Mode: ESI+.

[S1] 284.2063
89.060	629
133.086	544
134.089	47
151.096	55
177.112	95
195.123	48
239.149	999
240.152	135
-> Tentatively 3,6,9,12,15-Pentaoxaheptadecan-1-ol, CCOCCOCCOCCOCCOCCO (C12H26O6, [M+NH4]+). Class: Organooxygen compounds. Estimated probability 0.55. It comes off at 1.0 min.
Structure candidates for C12H26O6 [M+NH4]+, most likely first: 3,6,9,12,15-Pentaoxaheptadecan-1-ol, CCOCCOCCOCCOCCOCCO (55%) | other (45%)
Annotated peaks: 89.060 C4H9O2+ | 151.096 C6H15O4+ | 195.123 C8H19O5+ | 239.149 C10H23O6+

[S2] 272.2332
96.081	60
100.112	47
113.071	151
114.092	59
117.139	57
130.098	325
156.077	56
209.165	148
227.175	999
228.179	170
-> Tentative formulas, best first: C14H30N3O2+ (score 0.38, explains 69%). Mass differences fit C2H7N to 227.175. By mass alone: 130.098 C5H12N3O+, 117.139 C6H17N2+, 114.092 C6H12NO+, 113.071 C5H9N2O+, 96.081 C6H10N+. It comes off at 1.0 min.

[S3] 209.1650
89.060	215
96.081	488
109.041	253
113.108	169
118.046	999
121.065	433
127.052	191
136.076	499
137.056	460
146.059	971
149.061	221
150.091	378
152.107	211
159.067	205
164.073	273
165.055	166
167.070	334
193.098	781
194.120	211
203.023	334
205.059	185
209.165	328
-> Ion formula probably C12H21N2O+. This scan alone may not settle the call. Some main peaks are unassigned, so the spectrum may be mixed. It comes off at 1.0 min.

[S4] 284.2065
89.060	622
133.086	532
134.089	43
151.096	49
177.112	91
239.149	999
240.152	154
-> Tentatively 3,6,9,12,15-Pentaoxaheptadecan-1-ol, CCOCCOCCOCCOCCOCCO (C12H26O6, [M+NH4]+). Class: Organooxygen compounds. Estimated probability 0.55. It comes off at 1.1 min.
Structure candidates for C12H26O6 [M+NH4]+, most likely first: 3,6,9,12,15-Pentaoxaheptadecan-1-ol, CCOCCOCCOCCOCCOCCO (55%) | other (45%)
Annotated peaks: 89.060 C4H9O2+ | 151.096 C6H15O4+ | 239.149 C10H23O6+

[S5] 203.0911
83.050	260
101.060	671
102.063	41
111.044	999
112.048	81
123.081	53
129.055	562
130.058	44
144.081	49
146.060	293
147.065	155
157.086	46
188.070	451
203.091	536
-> Ion formula probably C9H15O5+. Estimated probability 0.62. It comes off at 1.1 min.
Annotated peaks: 83.050 C5H7O+ | 101.060 C5H9O2+ | 111.044 C6H7O2+ | 123.081 C8H11O+ | 129.055 C6H9O3+ | 147.065 C6H11O4+ | 157.086 C8H13O3+ | 203.091 precursor

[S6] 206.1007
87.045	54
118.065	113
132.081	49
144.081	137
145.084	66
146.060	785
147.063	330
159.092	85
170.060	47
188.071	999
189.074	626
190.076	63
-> [M+H]+ of C11H12N2O2, probably Tryptophan, NC(Cc1c[nH]c2ccccc12)C(=O)O. Class: Indoles and derivatives. What was isolated is the M+1 isotope of that ion. Estimated probability 0.77. It comes off at 1.1 min.

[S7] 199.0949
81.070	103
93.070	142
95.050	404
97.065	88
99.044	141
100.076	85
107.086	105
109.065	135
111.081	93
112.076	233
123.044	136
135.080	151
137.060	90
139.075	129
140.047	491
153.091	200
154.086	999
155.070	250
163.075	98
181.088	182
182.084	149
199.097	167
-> Ion formula probably C8H16NaO4+. Another ion of the same compound would help confirm this. It comes off at 1.1 min.

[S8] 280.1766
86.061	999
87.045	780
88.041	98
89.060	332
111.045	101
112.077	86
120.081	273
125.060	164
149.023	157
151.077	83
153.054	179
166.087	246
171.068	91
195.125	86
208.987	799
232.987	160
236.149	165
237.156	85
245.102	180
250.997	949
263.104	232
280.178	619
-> By mass alone: 89.060 C4H9O2+, 87.045 C4H7O2+, 86.061 C4H8NO+. It comes off at 1.1 min.

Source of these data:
Listed for the study as a whole: Homo sapiens, environmental samples
Acquired on: Orbitrap (Q-Exactive)
Study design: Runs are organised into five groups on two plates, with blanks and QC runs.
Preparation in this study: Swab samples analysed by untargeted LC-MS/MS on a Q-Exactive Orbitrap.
Run details: material: swab
Accession: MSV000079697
